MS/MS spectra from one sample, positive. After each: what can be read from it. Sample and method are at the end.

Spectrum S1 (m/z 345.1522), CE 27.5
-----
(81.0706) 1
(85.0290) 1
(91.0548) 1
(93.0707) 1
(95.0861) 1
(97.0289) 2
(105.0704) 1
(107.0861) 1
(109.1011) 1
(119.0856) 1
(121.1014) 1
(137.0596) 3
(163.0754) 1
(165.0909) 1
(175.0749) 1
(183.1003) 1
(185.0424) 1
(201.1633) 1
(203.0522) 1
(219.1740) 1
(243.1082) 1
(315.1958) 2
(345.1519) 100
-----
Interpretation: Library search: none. No confident formula. Losses from the precursor: C6H10O5 to 183.1003. Small ions: 121.1014 C9H13+, 119.0856 C9H11+, 109.1011 C8H13+, 107.0861 C8H11+, 105.0704 C8H9+, 97.0289 C5H5O2+, 95.0861 C7H11+, 91.0548 C7H7+. Commonly read as 91.0548 (benzyl or tropylium), though other structures fit.

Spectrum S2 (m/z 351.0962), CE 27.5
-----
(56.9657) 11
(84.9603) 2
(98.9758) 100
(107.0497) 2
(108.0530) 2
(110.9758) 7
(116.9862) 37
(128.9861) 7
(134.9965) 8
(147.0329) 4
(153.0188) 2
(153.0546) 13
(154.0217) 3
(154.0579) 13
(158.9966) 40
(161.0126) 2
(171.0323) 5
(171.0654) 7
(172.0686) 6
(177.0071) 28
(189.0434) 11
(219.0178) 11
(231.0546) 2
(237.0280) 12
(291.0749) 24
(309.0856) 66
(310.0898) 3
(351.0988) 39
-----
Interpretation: Reads as calcium adduct ion (CaC12H23O9+).

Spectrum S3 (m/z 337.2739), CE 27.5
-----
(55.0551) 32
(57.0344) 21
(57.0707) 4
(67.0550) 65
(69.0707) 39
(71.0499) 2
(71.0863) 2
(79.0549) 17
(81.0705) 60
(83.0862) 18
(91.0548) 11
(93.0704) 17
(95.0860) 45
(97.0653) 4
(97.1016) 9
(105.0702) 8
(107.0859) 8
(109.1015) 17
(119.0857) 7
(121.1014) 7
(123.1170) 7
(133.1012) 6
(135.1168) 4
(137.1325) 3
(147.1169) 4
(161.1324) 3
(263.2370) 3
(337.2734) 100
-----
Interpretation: Probably MG 18:2, C21H38O4, as [M+H-H2O]+.
Assigned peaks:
337.2734 = C21H37O3+ (precursor)
263.2370 = C18H31O+ loss of C3H6O2
161.1324 = C12H17+
147.1169 = C11H15+
137.1325 = C10H17+
135.1168 = C10H15+
133.1012 = C10H13+
123.1170 = C9H15+
121.1014 = C9H13+
119.0857 = C9H11+
109.1015 = C8H13+
107.0859 = C8H11+
105.0702 = C8H9+
97.1016 = C7H13+
97.0653 = C6H9O+
95.0860 = C7H11+
93.0704 = C7H9+
91.0548 = C7H7+
83.0862 = C6H11+
81.0705 = C6H9+
79.0549 = C6H7+
69.0707 = C5H9+
67.0550 = C5H7+
57.0707 = C4H9+
57.0344 = C3H5O+
55.0551 = C4H7+

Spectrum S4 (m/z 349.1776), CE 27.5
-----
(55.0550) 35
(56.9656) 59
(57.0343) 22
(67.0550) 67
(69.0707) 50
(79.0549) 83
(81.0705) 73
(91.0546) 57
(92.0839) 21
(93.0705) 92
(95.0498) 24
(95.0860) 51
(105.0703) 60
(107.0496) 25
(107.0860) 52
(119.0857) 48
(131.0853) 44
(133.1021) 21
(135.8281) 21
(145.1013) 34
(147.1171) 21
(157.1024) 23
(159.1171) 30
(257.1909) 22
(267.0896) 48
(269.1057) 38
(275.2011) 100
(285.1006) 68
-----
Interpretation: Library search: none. No confident formula. Small ions: 159.1171 C12H15+, 147.1171 C11H15+, 145.1013 C11H13+, 131.0853 C10H11+, 119.0857 C9H11+, 107.0860 C8H11+, 107.0496 C7H7O+, 105.0703 C8H9+, 95.0860 C7H11+, 93.0705 C7H9+, 91.0546 C7H7+. Commonly read as 91.0546 (benzyl or tropylium), though other structures fit.

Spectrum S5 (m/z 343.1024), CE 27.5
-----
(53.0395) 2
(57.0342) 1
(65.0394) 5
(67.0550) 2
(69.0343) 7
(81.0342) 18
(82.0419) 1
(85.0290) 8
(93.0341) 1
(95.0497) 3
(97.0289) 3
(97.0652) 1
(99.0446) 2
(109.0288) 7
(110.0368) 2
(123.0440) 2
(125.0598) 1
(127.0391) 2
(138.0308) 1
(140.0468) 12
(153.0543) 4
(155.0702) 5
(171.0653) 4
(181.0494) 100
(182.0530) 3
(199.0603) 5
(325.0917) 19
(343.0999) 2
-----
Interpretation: Tentatively COc1cc(C(=O)OCC2OC(O)C(O)C(O)C2O)cc(OC)c1O or a related isomer (C15H20O10, [M+H-H2O]+). Class: Tannins.
Assigned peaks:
343.0999 = C15H19O9+ (precursor)
325.0917 = C15H17O8+ loss of H2O
199.0603 = C9H11O5+
181.0494 = C9H9O4+
155.0702 = C8H11O3+
140.0468 = C7H8O3+•
109.0288 = C6H5O2+
85.0290 = C4H5O2+
81.0342 = C5H5O+
69.0343 = C4H5O+
65.0394 = C5H5+
Chance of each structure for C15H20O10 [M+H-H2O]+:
0.58 COc1cc(C(=O)OCC2OC(O)C(O)C(O)C2O)cc(OC)c1O
0.05 Benzoic acid + 1O, 2MeO, O-Hex, COc1cc(C(=O)OC2OC(CO)C(O)C(O)C2O)cc(OC)c1O
0.37 something else

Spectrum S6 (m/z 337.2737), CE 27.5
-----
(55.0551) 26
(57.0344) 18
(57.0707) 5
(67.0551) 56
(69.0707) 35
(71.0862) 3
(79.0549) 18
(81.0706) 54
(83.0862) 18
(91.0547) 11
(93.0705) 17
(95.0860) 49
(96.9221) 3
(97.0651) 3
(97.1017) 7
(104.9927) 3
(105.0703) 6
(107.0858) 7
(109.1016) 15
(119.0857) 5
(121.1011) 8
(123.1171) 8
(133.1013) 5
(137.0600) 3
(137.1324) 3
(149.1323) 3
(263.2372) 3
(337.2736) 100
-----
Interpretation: Probably MG 18:2, C21H38O4, as [M+H-H2O]+.
Assigned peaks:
337.2736 = C21H37O3+ (precursor)
263.2372 = C18H31O+ loss of C3H6O2
149.1323 = C11H17+
137.1324 = C10H17+
137.0600 = C8H9O2+
133.1013 = C10H13+
123.1171 = C9H15+
121.1011 = C9H13+
119.0857 = C9H11+
109.1016 = C8H13+
107.0858 = C8H11+
105.0703 = C8H9+
97.1017 = C7H13+
97.0651 = C6H9O+
95.0860 = C7H11+
93.0705 = C7H9+
91.0547 = C7H7+
83.0862 = C6H11+
81.0706 = C6H9+
79.0549 = C6H7+
71.0862 = C5H11+
69.0707 = C5H9+
67.0551 = C5H7+
57.0707 = C4H9+
57.0344 = C3H5O+
55.0551 = C4H7+

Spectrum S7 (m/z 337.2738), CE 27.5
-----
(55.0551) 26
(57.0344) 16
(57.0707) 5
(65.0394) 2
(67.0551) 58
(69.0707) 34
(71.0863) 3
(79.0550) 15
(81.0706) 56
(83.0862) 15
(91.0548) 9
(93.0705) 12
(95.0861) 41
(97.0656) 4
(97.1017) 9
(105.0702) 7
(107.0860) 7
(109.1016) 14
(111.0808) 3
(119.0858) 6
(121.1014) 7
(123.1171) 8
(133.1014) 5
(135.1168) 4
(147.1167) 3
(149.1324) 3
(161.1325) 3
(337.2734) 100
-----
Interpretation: Probably MG 18:2, C21H38O4, as [M+H-H2O]+.
Assigned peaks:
337.2734 = C21H37O3+ (precursor)
161.1325 = C12H17+
149.1324 = C11H17+
147.1167 = C11H15+
135.1168 = C10H15+
133.1014 = C10H13+
123.1171 = C9H15+
121.1014 = C9H13+
119.0858 = C9H11+
111.0808 = C7H11O+
109.1016 = C8H13+
107.0860 = C8H11+
105.0702 = C8H9+
97.1017 = C7H13+
97.0656 = C6H9O+
95.0861 = C7H11+
93.0705 = C7H9+
91.0548 = C7H7+
83.0862 = C6H11+
81.0706 = C6H9+
79.0550 = C6H7+
71.0863 = C5H11+
69.0707 = C5H9+
67.0551 = C5H7+
65.0394 = C5H5+
57.0707 = C4H9+
57.0344 = C3H5O+
55.0551 = C4H7+

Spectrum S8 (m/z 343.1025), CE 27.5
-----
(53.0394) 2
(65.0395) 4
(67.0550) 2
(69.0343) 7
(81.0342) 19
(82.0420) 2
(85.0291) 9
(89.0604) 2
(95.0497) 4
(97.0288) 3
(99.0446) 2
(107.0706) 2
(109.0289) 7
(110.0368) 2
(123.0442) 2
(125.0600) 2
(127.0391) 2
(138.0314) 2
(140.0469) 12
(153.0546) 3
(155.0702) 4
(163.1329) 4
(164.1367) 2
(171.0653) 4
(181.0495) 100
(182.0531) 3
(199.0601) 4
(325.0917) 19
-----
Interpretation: Tentatively COc1cc(C(=O)OCC2OC(O)C(O)C(O)C2O)cc(OC)c1O or a related isomer (C15H20O10, [M+H-H2O]+). Class: Tannins.
Assigned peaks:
325.0917 = C15H17O8+ loss of H2O
199.0601 = C9H11O5+
181.0495 = C9H9O4+
171.0653 = C8H11O4+
140.0469 = C7H8O3+•
109.0289 = C6H5O2+
85.0291 = C4H5O2+
81.0342 = C5H5O+
69.0343 = C4H5O+
Chance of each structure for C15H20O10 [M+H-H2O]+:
0.58 COc1cc(C(=O)OCC2OC(O)C(O)C(O)C2O)cc(OC)c1O
0.05 Benzoic acid + 1O, 2MeO, O-Hex, COc1cc(C(=O)OC2OC(CO)C(O)C(O)C2O)cc(OC)c1O
0.37 something else

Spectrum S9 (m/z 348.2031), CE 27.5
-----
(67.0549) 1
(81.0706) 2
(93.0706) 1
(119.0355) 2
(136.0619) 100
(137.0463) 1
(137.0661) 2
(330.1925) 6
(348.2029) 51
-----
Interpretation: Likely formula C17H25N5O3 ([M+H]+, ion C17H26N5O3+).
Assigned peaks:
348.2029 = C17H26N5O3+ (precursor)
330.1925 = C17H24N5O2+ loss of H2O
136.0619 = C5H6N5+
Chance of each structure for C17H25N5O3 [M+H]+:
0.16 O=C(O)CCCCCCCCCCC(=O)Nc1ncnc2nc[nH]c12 (in silico)
0.84 something else

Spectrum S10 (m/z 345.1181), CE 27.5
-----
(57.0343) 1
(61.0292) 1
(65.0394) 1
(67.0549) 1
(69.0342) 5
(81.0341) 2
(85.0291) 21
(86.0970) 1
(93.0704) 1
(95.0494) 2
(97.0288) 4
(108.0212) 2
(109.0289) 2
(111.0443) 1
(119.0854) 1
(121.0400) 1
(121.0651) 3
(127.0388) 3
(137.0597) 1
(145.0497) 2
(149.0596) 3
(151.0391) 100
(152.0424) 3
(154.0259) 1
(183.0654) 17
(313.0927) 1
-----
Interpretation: [M+H]+ of C15H20O9; probably Methyl vanillate glucoside, COC(=O)c1ccc(OC2OC(CO)C(O)C(O)C2O)c(OC)c1 or a near isomer.
Assigned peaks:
183.0654 = C9H11O4+
151.0391 = C8H7O3+
85.0291 = C4H5O2+
69.0342 = C4H5O+

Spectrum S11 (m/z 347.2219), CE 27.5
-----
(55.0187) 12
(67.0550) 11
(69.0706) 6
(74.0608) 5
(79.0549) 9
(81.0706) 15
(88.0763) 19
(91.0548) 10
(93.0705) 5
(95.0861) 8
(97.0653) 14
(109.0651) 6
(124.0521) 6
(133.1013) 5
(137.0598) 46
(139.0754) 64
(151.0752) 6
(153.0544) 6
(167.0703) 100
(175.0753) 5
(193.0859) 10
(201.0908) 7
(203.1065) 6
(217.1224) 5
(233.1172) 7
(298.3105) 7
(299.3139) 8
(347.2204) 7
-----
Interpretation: Likely formula C21H30O4 ([M+H]+, ion C21H31O4+).
Assigned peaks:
347.2204 = C21H31O4+ (precursor)
233.1172 = C14H17O3+
217.1224 = C14H17O2+
203.1065 = C13H15O2+
201.0908 = C13H13O2+
193.0859 = C11H13O3+
175.0753 = C11H11O2+
167.0703 = C9H11O3+
153.0544 = C8H9O3+
151.0752 = C9H11O2+
139.0754 = C8H11O2+
137.0598 = C8H9O2+
133.1013 = C10H13+
109.0651 = C7H9O+
97.0653 = C6H9O+
95.0861 = C7H11+
93.0705 = C7H9+
91.0548 = C7H7+
81.0706 = C6H9+
79.0549 = C6H7+
69.0706 = C5H9+
67.0550 = C5H7+
55.0187 = C3H3O+

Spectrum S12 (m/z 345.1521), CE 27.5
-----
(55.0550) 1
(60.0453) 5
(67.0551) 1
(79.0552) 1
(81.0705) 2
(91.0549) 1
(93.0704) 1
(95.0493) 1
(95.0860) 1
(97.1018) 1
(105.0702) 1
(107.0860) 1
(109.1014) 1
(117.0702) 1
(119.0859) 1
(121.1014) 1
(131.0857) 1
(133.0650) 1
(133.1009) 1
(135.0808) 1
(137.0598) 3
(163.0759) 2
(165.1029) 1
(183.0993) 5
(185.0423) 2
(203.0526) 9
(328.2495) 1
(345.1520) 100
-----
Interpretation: Best ion formula, uncertain: C14H26NaO8+.
Assigned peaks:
345.1520 = C14H26NaO8+ (precursor)
203.0526 = C6H12NaO6+
185.0423 = C6H10NaO5+
183.0993 = C8H16NaO3+
163.0759 = C10H11O2+
137.0598 = C8H9O2+
135.0808 = C9H11O+
133.1009 = C10H13+
133.0650 = C9H9O+
131.0857 = C10H11+
121.1014 = C9H13+
119.0859 = C9H11+
117.0702 = C9H9+
109.1014 = C8H13+
107.0860 = C8H11+
105.0702 = C8H9+
97.1018 = C7H13+
95.0860 = C7H11+
95.0493 = C6H7O+
93.0704 = C7H9+
91.0549 = C7H7+
81.0705 = C6H9+
79.0552 = C6H7+
67.0551 = C5H7+
55.0550 = C4H7+

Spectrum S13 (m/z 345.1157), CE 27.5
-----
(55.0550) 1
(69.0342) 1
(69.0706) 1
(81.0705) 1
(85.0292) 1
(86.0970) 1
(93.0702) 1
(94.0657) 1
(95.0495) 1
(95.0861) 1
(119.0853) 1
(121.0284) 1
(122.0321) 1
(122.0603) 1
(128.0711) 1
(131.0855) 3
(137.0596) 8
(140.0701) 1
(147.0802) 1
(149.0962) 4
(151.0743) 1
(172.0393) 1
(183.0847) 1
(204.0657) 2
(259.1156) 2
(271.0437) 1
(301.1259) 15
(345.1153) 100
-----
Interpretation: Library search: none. No confident formula. Losses from the precursor: CO2 to 301.1259, C3H2O3 to 259.1156. Small ions: 149.0962 C10H13O+, 131.0855 C10H11+, 128.0711 C6H10NO2+, 122.0603 C7H8NO+, 119.0853 C9H11+, 95.0861 C7H11+, 95.0495 C6H7O+, 93.0702 C7H9+.

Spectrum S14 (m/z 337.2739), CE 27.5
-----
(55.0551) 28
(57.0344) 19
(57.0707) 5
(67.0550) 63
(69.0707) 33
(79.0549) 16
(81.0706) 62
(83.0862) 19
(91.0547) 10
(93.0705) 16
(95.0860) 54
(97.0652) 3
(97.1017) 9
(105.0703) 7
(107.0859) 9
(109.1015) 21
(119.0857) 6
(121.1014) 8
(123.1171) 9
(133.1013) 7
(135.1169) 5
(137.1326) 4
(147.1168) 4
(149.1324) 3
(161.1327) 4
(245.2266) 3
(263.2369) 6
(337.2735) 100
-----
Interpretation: Probably MG 18:2, C21H38O4, as [M+H-H2O]+.
Assigned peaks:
337.2735 = C21H37O3+ (precursor)
263.2369 = C18H31O+ loss of C3H6O2
245.2266 = C18H29+ loss of C3H8O3
161.1327 = C12H17+
149.1324 = C11H17+
147.1168 = C11H15+
137.1326 = C10H17+
135.1169 = C10H15+
133.1013 = C10H13+
123.1171 = C9H15+
121.1014 = C9H13+
119.0857 = C9H11+
109.1015 = C8H13+
107.0859 = C8H11+
105.0703 = C8H9+
97.1017 = C7H13+
97.0652 = C6H9O+
95.0860 = C7H11+
93.0705 = C7H9+
91.0547 = C7H7+
83.0862 = C6H11+
81.0706 = C6H9+
79.0549 = C6H7+
69.0707 = C5H9+
67.0550 = C5H7+
57.0707 = C4H9+
57.0344 = C3H5O+
55.0551 = C4H7+

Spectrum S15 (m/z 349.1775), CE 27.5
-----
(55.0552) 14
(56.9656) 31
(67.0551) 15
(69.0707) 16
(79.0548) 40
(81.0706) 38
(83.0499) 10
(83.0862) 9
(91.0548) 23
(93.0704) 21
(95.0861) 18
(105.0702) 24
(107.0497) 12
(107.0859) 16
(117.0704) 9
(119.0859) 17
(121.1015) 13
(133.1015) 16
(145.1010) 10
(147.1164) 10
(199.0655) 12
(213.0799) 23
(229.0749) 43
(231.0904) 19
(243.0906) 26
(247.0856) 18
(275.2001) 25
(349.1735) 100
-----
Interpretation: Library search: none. No confident formula. Small ions: 147.1164 C11H15+, 145.1010 C11H13+, 133.1015 C10H13+, 121.1015 C9H13+, 119.0859 C9H11+, 117.0704 C9H9+, 107.0859 C8H11+, 107.0497 C7H7O+, 105.0702 C8H9+, 95.0861 C7H11+, 93.0704 C7H9+, 91.0548 C7H7+, 79.0548 C6H7+. Commonly read as 91.0548 (benzyl or tropylium), though other structures fit.

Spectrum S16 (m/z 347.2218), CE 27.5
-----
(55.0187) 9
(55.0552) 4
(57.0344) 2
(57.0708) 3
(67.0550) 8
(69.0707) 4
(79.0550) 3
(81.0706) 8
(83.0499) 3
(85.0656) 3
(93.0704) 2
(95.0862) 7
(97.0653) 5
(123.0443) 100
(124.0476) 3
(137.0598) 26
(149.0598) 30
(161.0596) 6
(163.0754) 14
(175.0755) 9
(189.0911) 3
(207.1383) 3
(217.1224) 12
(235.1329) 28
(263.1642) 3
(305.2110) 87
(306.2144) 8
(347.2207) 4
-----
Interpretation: Likely formula C21H30O4 ([M+H]+, ion C21H31O4+).
Assigned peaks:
347.2207 = C21H31O4+ (precursor)
305.2110 = C19H29O3+ loss of C2H2O
235.1329 = C14H19O3+
217.1224 = C14H17O2+
175.0755 = C11H11O2+
163.0754 = C10H11O2+
161.0596 = C10H9O2+
149.0598 = C9H9O2+
137.0598 = C8H9O2+
123.0443 = C7H7O2+
97.0653 = C6H9O+
95.0862 = C7H11+
81.0706 = C6H9+
67.0550 = C5H7+
55.0552 = C4H7+
55.0187 = C3H3O+
Chance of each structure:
0.13 [1-(3,5-dihydroxyphenyl)-8-oxotridecan-2-yl] acetate, CCCCCC(=O)CCCCCC(Cc1cc(O)cc(O)c1)OC(C)=O as [M+H-H2O]+
0.11 CCCC=CC(=O)CCCCCCCc1cc(O)cc(OC(C)=O)c1 as [M+H]+ (in silico)
0.76 something else

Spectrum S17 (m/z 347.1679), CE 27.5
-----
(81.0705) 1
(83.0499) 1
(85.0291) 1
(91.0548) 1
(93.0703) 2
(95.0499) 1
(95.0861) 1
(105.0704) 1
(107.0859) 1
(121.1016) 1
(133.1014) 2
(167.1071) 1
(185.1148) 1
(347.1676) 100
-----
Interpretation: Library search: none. Candidate ion formulas, none certain: C14H28NaO8+ (73% of fragment height). Losses from the precursor: C6H10O5 to 185.1148. Small ions: 167.1071 C10H15O2+, 133.1014 C10H13+, 121.1016 C9H13+, 107.0859 C8H11+, 105.0704 C8H9+, 95.0861 C7H11+, 93.0703 C7H9+, 91.0548 C7H7+. Commonly read as 91.0548 (benzyl or tropylium), though other structures fit.

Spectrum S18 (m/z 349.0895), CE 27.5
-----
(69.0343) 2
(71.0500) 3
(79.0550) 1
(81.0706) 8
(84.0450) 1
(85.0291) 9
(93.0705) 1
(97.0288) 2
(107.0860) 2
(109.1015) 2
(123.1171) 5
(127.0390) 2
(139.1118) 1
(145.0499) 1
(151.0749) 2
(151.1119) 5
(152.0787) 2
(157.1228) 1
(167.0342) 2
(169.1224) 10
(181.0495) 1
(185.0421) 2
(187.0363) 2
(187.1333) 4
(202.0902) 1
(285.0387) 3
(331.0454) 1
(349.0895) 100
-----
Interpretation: Best ion formula, uncertain: C15H18NaO8+.
Assigned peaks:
349.0895 = C15H18NaO8+ (precursor)
187.0363 = C9H8NaO3+
185.0421 = C6H10NaO5+
181.0495 = C9H9O4+
167.0342 = C8H7O4+
151.1119 = C10H15O+
151.0749 = C9H11O2+
145.0499 = C6H9O4+
139.1118 = C9H15O+
127.0390 = C6H7O3+
123.1171 = C9H15+
109.1015 = C8H13+
107.0860 = C8H11+
97.0288 = C5H5O2+
93.0705 = C7H9+
85.0291 = C4H5O2+
81.0706 = C6H9+
79.0550 = C6H7+
71.0500 = C4H7O+
69.0343 = C4H5O+

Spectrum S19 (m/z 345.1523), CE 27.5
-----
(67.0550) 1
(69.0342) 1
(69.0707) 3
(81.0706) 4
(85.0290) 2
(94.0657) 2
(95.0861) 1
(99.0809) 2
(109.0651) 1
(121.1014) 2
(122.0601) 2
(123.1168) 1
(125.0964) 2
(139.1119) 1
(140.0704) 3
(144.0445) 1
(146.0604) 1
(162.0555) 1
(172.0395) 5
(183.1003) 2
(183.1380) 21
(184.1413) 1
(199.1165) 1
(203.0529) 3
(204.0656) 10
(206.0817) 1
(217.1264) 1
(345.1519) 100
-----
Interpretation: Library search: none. No confident formula. Small ions: 140.0704 C7H10NO2+, 139.1119 C9H15O+, 125.0964 C8H13O+, 123.1168 C9H15+, 122.0601 C7H8NO+, 121.1014 C9H13+, 109.0651 C7H9O+, 99.0809 C6H11O+, 95.0861 C7H11+, 94.0657 C6H8N+, 85.0290 C4H5O2+.

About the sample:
Species named by the depositors: Ardisia japonica
MS platform: Q Exactive
Title: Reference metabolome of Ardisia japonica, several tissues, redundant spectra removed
